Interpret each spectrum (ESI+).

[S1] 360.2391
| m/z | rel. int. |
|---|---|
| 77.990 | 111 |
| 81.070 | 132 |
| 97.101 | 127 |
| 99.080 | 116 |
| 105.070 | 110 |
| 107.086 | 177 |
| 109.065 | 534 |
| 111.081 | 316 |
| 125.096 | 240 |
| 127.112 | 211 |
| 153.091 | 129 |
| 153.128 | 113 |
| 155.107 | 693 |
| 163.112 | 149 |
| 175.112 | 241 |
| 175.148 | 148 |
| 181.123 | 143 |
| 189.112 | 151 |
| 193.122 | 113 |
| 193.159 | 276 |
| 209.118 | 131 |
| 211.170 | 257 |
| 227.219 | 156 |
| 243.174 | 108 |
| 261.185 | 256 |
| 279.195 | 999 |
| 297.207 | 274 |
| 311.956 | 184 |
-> Ranked ion formulas (unconfirmed): C18H34NO6+ (88% of fragment height). If C18H34NO6+: fragments: 297.207 C17H29O4+, 279.195 C17H27O3+, 261.185 C17H25O2+, 243.174 C17H23O+, 211.170 C13H23O2+, 193.159 C13H21O+, 193.122 C12H17O2+, 189.112 C9H17O4+, 181.123 C11H17O2+, 175.148 C13H19+, 175.112 C12H15O+, 163.112 C11H15O+, 155.107 C9H15O2+, 153.128 C10H17O+, 153.091 C9H13O2+, 127.112 C8H15O+, 125.096 C8H13O+, 111.081 C7H11O+, 109.065 C7H9O+, 107.086 C8H11+, 105.070 C8H9+, 99.080 C6H11O+, 97.101 C7H13+, 81.070 C6H9+. It comes off at 4.4 min.

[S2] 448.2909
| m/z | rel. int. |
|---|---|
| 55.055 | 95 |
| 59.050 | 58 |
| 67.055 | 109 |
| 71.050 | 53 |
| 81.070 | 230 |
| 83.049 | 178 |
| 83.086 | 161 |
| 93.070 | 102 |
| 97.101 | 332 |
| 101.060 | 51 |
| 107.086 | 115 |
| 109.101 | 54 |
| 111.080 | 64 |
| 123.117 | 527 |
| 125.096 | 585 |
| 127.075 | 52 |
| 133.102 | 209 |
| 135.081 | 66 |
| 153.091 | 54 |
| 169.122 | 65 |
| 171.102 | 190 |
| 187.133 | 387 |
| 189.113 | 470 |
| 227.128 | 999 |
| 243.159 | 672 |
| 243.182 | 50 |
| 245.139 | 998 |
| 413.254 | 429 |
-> Ion formula probably C22H42NO8+. It comes off at 4.3 min.
Peak assignments: 55.055 = C4H7+ | 59.050 = C3H7O+ | 67.055 = C5H7+ | 71.050 = C4H7O+ | 81.070 = C6H9+ | 83.049 = C5H7O+ | 83.086 = C6H11+ | 93.070 = C7H9+ | 97.101 = C7H13+ | 101.060 = C5H9O2+ | 107.086 = C8H11+ | 109.101 = C8H13+ | 111.080 = C7H11O+ | 123.117 = C9H15+ | 125.096 = C8H13O+ | 127.075 = C7H11O2+ | 133.102 = C10H13+ | 135.081 = C9H11O+ | 153.091 = C9H13O2+ | 169.122 = C10H17O2+ | 171.102 = C9H15O3+ | 187.133 = C10H19O3+ | 189.113 = C9H17O4+ | 227.128 = C12H19O4+ | 243.159 = C13H23O4+ | 245.139 = C12H21O5+ | 413.254 = C22H37O7+ loss of H2O + NH3

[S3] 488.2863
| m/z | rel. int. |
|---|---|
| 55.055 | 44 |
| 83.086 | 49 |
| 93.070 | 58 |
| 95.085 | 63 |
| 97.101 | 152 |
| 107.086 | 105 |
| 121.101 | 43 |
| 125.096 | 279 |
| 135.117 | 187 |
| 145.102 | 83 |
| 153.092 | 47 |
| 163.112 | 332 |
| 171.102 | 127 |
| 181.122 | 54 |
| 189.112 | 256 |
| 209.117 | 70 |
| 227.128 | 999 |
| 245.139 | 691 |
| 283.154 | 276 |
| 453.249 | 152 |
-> Ion formula probably C24H42NO9+. This ion alone may not settle the call. Confidence 0.71. It comes off at 4.3 min.
Peak assignments: 55.055 = C4H7+ | 83.086 = C6H11+ | 93.070 = C7H9+ | 95.085 = C7H11+ | 97.101 = C7H13+ | 107.086 = C8H11+ | 121.101 = C9H13+ | 125.096 = C8H13O+ | 135.117 = C10H15+ | 145.102 = C11H13+ | 153.092 = C9H13O2+ | 163.112 = C11H15O+ | 171.102 = C9H15O3+ | 181.122 = C11H17O2+ | 189.112 = C9H17O4+ | 209.117 = C12H17O3+ | 227.128 = C12H19O4+ | 245.139 = C12H21O5+ | 283.154 = C15H23O5+ | 453.249 = C24H37O8+ loss of H2O + NH3

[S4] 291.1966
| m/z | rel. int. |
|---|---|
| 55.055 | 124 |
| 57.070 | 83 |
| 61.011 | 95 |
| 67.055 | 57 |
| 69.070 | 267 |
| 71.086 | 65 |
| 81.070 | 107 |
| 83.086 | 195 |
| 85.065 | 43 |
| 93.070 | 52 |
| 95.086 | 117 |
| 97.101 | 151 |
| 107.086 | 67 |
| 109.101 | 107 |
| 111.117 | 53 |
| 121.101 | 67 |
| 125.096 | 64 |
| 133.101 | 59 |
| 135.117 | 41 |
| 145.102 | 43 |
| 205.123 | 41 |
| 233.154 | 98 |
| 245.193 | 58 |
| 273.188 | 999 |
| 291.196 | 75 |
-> Ion formula probably C18H27O3+. Confidence 0.85. It comes off at 4.4 min.
Peak assignments: 55.055 = C4H7+ | 57.070 = C4H9+ | 67.055 = C5H7+ | 69.070 = C5H9+ | 71.086 = C5H11+ | 81.070 = C6H9+ | 83.086 = C6H11+ | 85.065 = C5H9O+ | 93.070 = C7H9+ | 95.086 = C7H11+ | 97.101 = C7H13+ | 107.086 = C8H11+ | 109.101 = C8H13+ | 111.117 = C8H15+ | 121.101 = C9H13+ | 125.096 = C8H13O+ | 133.101 = C10H13+ | 135.117 = C10H15+ | 145.102 = C11H13+ | 205.123 = C13H17O2+ loss of C5H10O | 233.154 = C15H21O2+ loss of C3H6O | 291.196 = C18H27O3+ (precursor)

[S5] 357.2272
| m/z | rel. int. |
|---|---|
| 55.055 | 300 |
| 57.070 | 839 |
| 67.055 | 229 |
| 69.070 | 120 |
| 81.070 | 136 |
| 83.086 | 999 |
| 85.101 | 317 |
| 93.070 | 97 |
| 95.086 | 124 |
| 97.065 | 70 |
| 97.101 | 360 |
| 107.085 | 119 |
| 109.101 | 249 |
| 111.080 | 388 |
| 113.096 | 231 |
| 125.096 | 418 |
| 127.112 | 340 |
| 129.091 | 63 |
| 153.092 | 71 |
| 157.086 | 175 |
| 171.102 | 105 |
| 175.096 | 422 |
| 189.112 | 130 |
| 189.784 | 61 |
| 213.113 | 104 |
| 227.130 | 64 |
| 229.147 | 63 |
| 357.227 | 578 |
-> Small ions: 171.102 C9H15O3+, 157.086 C8H13O3+, 153.092 C9H13O2+, 129.091 C7H13O2+, 127.112 C8H15O+, 125.096 C8H13O+, 113.096 C7H13O+, 111.080 C7H11O+, 109.101 C8H13+, 97.101 C7H13+, 97.065 C6H9O+, 95.086 C7H11+, 93.070 C7H9+, 85.101 C6H13+, 83.086 C6H11+, 81.070 C6H9+, 69.070 C5H9+, 67.055 C5H7+, 57.070 C4H9+. It comes off at 4.7 min.

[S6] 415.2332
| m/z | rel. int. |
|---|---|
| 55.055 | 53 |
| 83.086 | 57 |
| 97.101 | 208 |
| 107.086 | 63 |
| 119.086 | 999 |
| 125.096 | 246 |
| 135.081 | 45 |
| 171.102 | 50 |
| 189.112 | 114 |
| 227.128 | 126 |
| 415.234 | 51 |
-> Composition C21H35O8+; not identified further. This scan alone may not settle the call. Confidence 0.92. It comes off at 4.7 min.
Peak assignments: 55.055 = C4H7+ | 83.086 = C6H11+ | 97.101 = C7H13+ | 107.086 = C8H11+ | 119.086 = C9H11+ | 125.096 = C8H13O+ | 135.081 = C9H11O+ | 171.102 = C9H15O3+ | 189.112 = C9H17O4+ | 227.128 = C12H19O4+ | 415.234 = C21H35O8+ (precursor)

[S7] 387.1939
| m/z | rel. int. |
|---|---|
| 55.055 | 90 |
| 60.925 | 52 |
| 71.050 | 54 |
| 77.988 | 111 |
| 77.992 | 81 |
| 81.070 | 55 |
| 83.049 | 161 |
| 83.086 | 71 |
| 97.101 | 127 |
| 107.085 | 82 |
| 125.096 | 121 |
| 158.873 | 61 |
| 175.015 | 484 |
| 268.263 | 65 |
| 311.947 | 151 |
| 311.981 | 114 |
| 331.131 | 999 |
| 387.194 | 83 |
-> Neutral losses: C4H8 to 331.131. Small ions: 125.096 C8H13O+, 107.085 C8H11+, 97.101 C7H13+, 83.086 C6H11+, 83.049 C5H7O+, 81.070 C6H9+, 71.050 C4H7O+, 55.055 C4H7+. Ranked ion formulas (unconfirmed): C19H32O6P+ (67% of fragment height). It comes off at 4.6 min.

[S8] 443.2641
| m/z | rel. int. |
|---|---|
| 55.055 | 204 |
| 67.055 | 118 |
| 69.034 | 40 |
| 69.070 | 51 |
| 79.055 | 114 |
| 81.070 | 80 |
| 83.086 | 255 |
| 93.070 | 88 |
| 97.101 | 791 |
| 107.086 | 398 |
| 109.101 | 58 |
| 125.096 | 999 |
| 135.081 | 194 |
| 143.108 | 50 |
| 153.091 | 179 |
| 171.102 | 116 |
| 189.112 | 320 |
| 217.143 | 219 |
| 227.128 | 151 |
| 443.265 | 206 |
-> Ion formula probably C23H39O8+. Confidence 0.78. It comes off at 4.7 min.
Peak assignments: 55.055 = C4H7+ | 67.055 = C5H7+ | 69.034 = C4H5O+ | 69.070 = C5H9+ | 79.055 = C6H7+ | 81.070 = C6H9+ | 83.086 = C6H11+ | 93.070 = C7H9+ | 97.101 = C7H13+ | 107.086 = C8H11+ | 109.101 = C8H13+ | 125.096 = C8H13O+ | 135.081 = C9H11O+ | 143.108 = C8H15O2+ | 153.091 = C9H13O2+ | 171.102 = C9H15O3+ | 189.112 = C9H17O4+ | 217.143 = C11H21O4+ | 227.128 = C12H19O4+ | 443.265 = C23H39O8+ (precursor)

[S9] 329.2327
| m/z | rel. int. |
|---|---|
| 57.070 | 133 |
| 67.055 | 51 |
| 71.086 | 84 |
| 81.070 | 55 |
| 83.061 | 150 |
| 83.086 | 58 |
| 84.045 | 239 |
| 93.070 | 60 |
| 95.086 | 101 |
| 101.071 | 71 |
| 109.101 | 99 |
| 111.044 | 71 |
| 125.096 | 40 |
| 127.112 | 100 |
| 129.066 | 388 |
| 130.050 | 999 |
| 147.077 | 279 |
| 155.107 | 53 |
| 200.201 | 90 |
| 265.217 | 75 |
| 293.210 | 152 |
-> Composition C18H33O5+; not identified further. This scan alone may not settle the call. Much of the strong signal is not assigned to this ion. It comes off at 4.5 min.

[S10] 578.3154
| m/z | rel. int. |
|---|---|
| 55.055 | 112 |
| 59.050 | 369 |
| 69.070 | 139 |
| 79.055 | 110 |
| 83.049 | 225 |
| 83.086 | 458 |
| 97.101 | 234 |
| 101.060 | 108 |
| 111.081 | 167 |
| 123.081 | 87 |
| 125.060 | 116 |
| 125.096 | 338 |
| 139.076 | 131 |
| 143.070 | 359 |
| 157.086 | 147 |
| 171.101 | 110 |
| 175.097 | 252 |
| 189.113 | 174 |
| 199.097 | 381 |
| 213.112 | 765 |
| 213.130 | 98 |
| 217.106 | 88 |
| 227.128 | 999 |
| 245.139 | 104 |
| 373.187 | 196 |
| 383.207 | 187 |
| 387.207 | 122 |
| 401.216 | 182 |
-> Ion formula probably C27H48NO12+. It comes off at 4.3 min.
Peak assignments: 55.055 = C4H7+ | 59.050 = C3H7O+ | 69.070 = C5H9+ | 79.055 = C6H7+ | 83.049 = C5H7O+ | 83.086 = C6H11+ | 97.101 = C7H13+ | 101.060 = C5H9O2+ | 111.081 = C7H11O+ | 125.060 = C7H9O2+ | 125.096 = C8H13O+ | 139.076 = C8H11O2+ | 143.070 = C7H11O3+ | 157.086 = C8H13O3+ | 175.097 = C8H15O4+ | 189.113 = C9H17O4+ | 199.097 = C10H15O4+ | 213.112 = C11H17O4+ | 217.106 = C10H17O5+ | 227.128 = C12H19O4+ | 245.139 = C12H21O5+ | 373.187 = C18H29O8+ | 383.207 = C20H31O7+

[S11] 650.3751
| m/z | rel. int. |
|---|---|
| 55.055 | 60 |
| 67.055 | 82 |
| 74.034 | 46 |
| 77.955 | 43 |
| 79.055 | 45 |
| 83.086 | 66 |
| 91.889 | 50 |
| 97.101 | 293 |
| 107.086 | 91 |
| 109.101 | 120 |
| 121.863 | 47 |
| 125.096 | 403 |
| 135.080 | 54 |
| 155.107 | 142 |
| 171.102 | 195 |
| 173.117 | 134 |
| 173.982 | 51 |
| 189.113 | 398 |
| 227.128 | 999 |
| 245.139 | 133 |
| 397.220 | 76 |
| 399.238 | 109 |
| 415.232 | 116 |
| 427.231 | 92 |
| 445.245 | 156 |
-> Ion formula probably C31H56NO13+. It comes off at 4.5 min.
Peak assignments: 55.055 = C4H7+ | 67.055 = C5H7+ | 79.055 = C6H7+ | 83.086 = C6H11+ | 97.101 = C7H13+ | 107.086 = C8H11+ | 109.101 = C8H13+ | 125.096 = C8H13O+ | 135.080 = C9H11O+ | 155.107 = C9H15O2+ | 171.102 = C9H15O3+ | 173.117 = C9H17O3+ | 189.113 = C9H17O4+ | 227.128 = C12H19O4+ | 245.139 = C12H21O5+ | 399.238 = C21H35O7+ | 415.232 = C21H35O8+ | 445.245 = C22H37O9+

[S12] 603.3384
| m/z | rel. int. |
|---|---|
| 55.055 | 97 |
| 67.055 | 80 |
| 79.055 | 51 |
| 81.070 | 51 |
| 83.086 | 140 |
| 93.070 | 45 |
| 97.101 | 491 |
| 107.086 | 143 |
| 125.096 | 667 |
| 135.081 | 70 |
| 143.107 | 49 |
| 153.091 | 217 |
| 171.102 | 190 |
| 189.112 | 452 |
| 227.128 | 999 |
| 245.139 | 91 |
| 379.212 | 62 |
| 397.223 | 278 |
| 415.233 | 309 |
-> Ion formula probably C30H51O12+. It comes off at 4.7 min.
Peak assignments: 55.055 = C4H7+ | 67.055 = C5H7+ | 79.055 = C6H7+ | 81.070 = C6H9+ | 83.086 = C6H11+ | 93.070 = C7H9+ | 97.101 = C7H13+ | 107.086 = C8H11+ | 125.096 = C8H13O+ | 135.081 = C9H11O+ | 143.107 = C8H15O2+ | 153.091 = C9H13O2+ | 171.102 = C9H15O3+ | 189.112 = C9H17O4+ | 227.128 = C12H19O4+ | 245.139 = C12H21O5+ | 379.212 = C21H31O6+ | 397.223 = C21H33O7+ | 415.233 = C21H35O8+

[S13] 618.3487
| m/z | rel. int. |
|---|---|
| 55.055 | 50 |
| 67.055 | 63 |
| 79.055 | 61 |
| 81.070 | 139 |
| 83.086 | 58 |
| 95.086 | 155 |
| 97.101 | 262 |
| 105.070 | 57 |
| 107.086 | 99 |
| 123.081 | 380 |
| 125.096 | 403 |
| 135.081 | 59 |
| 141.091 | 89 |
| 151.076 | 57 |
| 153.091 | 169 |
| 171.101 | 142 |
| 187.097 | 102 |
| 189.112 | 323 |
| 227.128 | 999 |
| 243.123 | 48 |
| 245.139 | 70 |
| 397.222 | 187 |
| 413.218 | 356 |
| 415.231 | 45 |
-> Ion formula probably C30H52NO12+. This ion alone may not settle the call. Confidence 0.88. It comes off at 4.6 min.
Peak assignments: 55.055 = C4H7+ | 67.055 = C5H7+ | 79.055 = C6H7+ | 81.070 = C6H9+ | 83.086 = C6H11+ | 95.086 = C7H11+ | 97.101 = C7H13+ | 105.070 = C8H9+ | 107.086 = C8H11+ | 125.096 = C8H13O+ | 135.081 = C9H11O+ | 141.091 = C8H13O2+ | 151.076 = C9H11O2+ | 153.091 = C9H13O2+ | 171.101 = C9H15O3+ | 187.097 = C9H15O4+ | 189.112 = C9H17O4+ | 227.128 = C12H19O4+ | 243.123 = C12H19O5+ | 245.139 = C12H21O5+ | 397.222 = C21H33O7+ | 413.218 = C21H33O8+

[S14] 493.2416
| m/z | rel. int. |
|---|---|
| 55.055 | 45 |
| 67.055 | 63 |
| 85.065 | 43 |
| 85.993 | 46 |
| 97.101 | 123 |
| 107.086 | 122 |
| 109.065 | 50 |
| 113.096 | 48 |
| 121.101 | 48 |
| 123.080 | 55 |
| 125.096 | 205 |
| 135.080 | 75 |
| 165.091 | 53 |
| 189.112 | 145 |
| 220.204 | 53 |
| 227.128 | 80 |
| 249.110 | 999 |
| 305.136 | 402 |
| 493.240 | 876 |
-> Ion formula probably C24H38NaO9+. Confidence 0.72. It comes off at 4.3 min.
Peak assignments: 55.055 = C4H7+ | 67.055 = C5H7+ | 85.065 = C5H9O+ | 97.101 = C7H13+ | 107.086 = C8H11+ | 109.065 = C7H9O+ | 113.096 = C7H13O+ | 121.101 = C9H13+ | 125.096 = C8H13O+ | 135.080 = C9H11O+ | 165.091 = C10H13O2+ | 189.112 = C9H17O4+ | 227.128 = C12H19O4+ | 249.110 = C12H18NaO4+ | 305.136 = C15H22NaO5+ | 493.240 = C24H38NaO9+ (precursor)

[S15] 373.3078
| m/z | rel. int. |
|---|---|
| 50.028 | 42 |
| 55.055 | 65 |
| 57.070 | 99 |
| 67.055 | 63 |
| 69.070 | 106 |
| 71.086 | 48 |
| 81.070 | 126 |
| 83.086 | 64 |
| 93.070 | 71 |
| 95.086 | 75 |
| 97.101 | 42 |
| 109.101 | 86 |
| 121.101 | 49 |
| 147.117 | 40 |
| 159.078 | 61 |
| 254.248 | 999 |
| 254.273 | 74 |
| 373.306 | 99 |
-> Small ions: 109.101 C8H13+, 95.086 C7H11+, 93.070 C7H9+, 83.086 C6H11+, 81.070 C6H9+, 69.070 C5H9+, 67.055 C5H7+, 57.070 C4H9+. It comes off at 4.6 min.

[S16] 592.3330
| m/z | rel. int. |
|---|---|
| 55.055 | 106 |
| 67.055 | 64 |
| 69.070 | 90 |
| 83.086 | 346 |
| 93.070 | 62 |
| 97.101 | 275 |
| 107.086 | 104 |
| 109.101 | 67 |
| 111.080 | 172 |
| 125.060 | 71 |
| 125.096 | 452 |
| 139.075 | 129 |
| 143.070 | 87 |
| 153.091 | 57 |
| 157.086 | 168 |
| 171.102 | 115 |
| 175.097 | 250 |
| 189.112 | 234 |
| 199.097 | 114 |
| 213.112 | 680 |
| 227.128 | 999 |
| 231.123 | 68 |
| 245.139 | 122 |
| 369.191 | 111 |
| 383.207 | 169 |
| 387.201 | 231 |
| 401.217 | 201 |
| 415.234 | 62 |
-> Ion formula probably C28H50NO12+. It comes off at 4.4 min.
Peak assignments: 55.055 = C4H7+ | 67.055 = C5H7+ | 69.070 = C5H9+ | 83.086 = C6H11+ | 93.070 = C7H9+ | 97.101 = C7H13+ | 107.086 = C8H11+ | 109.101 = C8H13+ | 111.080 = C7H11O+ | 125.060 = C7H9O2+ | 125.096 = C8H13O+ | 139.075 = C8H11O2+ | 143.070 = C7H11O3+ | 153.091 = C9H13O2+ | 157.086 = C8H13O3+ | 171.102 = C9H15O3+ | 175.097 = C8H15O4+ | 189.112 = C9H17O4+ | 199.097 = C10H15O4+ | 213.112 = C11H17O4+ | 227.128 = C12H19O4+ | 231.123 = C11H19O5+ | 245.139 = C12H21O5+ | 369.191 = C19H29O7+ | 383.207 = C20H31O7+ | 387.201 = C19H31O8+ | 401.217 = C20H33O8+ | 415.234 = C21H35O8+

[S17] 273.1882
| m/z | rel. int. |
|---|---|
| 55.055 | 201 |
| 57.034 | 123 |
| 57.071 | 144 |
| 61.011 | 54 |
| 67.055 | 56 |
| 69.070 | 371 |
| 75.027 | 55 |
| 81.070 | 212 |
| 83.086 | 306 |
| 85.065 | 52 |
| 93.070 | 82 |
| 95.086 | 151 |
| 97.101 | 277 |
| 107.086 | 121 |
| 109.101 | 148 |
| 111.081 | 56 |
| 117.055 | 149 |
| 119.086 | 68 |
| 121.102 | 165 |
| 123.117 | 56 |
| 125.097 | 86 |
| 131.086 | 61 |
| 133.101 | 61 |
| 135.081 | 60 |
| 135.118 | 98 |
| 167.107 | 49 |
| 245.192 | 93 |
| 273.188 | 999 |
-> Neutral losses: CO to 245.192. Small ions: 123.117 C9H15+, 109.101 C8H13+, 97.101 C7H13+, 95.086 C7H11+, 85.065 C5H9O+, 83.086 C6H11+, 81.070 C6H9+, 69.070 C5H9+, 67.055 C5H7+. Ranked ion formulas (unconfirmed): C15H29O2S+ (68% of fragment height). It comes off at 4.4 min.

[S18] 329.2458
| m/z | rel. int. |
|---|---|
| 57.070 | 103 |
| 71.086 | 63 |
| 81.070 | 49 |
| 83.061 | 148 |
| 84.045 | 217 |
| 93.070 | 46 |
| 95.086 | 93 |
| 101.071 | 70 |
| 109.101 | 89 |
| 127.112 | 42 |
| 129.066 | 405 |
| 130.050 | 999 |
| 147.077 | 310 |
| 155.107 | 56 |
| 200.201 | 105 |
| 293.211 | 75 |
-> Small ions: 155.107 C9H15O2+, 129.066 C5H9N2O2+, 109.101 C8H13+, 101.071 C4H9N2O+, 95.086 C7H11+, 84.045 C4H6NO+, 83.061 C4H7N2+, 71.086 C5H11+, 57.070 C4H9+. It comes off at 4.5 min.

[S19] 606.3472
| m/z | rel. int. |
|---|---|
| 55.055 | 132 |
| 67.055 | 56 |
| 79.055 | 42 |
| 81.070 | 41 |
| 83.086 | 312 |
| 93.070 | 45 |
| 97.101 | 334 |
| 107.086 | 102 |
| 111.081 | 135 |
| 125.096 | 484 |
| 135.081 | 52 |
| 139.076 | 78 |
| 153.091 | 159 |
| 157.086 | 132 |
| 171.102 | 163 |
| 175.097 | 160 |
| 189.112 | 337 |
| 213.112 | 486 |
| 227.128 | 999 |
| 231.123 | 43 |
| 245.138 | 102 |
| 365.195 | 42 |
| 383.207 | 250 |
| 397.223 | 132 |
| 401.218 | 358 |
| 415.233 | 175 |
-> Ion formula probably C29H52NO12+. It comes off at 4.6 min.
Peak assignments: 55.055 = C4H7+ | 67.055 = C5H7+ | 79.055 = C6H7+ | 81.070 = C6H9+ | 83.086 = C6H11+ | 93.070 = C7H9+ | 97.101 = C7H13+ | 107.086 = C8H11+ | 111.081 = C7H11O+ | 125.096 = C8H13O+ | 135.081 = C9H11O+ | 139.076 = C8H11O2+ | 153.091 = C9H13O2+ | 157.086 = C8H13O3+ | 171.102 = C9H15O3+ | 175.097 = C8H15O4+ | 189.112 = C9H17O4+ | 213.112 = C11H17O4+ | 227.128 = C12H19O4+ | 231.123 = C11H19O5+ | 245.138 = C12H21O5+ | 383.207 = C20H31O7+ | 397.223 = C21H33O7+ | 401.218 = C20H33O8+ | 415.233 = C21H35O8+

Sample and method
Species: Homo sapiens
Instrument: Q Exactive
Run details: material: skin swab
Data set: Pharm vs Control Skin study
MassIVE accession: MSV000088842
